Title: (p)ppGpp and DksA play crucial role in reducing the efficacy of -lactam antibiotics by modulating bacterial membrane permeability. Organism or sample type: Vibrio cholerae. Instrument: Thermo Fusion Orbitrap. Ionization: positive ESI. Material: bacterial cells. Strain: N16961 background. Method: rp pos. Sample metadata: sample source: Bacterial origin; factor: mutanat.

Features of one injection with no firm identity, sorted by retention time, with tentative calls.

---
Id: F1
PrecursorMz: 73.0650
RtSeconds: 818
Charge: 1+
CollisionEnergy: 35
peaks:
  - [73.0650, 71, "precursor"]
  - [60.3432, 33]
  - [55.0544, 100, "C4H7+ loss of H2O"]
Ion C4H9O+, likely [M+H]+ of C4H8O; structure open. This scan alone may not settle the call. Estimated probability 0.78.
Structure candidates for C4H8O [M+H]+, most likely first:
- 2-methylpropanal, CC(C)C=O: 0.24
- Butanone, CCC(C)=O: 0.08
- Cyclobutanol, OC1CCC1: 0.06
- Butanal, CCCC=O: 0.06
- Tetrahydrofuran, C1CCOC1: 0.04
- other: 0.52

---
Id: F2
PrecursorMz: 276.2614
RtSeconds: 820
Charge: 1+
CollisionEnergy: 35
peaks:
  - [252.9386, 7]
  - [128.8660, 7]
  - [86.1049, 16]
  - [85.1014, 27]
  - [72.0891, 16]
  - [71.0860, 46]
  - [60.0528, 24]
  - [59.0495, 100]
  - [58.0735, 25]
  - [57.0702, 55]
Ion C16H35O3+, likely [M+H]+ of C16H34O3; structure open. The selected precursor is its M+1 isotope peak. Estimated probability 0.92.

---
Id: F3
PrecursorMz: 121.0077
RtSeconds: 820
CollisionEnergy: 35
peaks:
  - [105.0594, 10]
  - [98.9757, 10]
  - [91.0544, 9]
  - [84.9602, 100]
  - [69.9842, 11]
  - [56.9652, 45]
Likely calcium adduct ion: CaC4H5N2+. This scan alone may not settle the call. Estimated probability 0.90. The spectrum may be mixed.
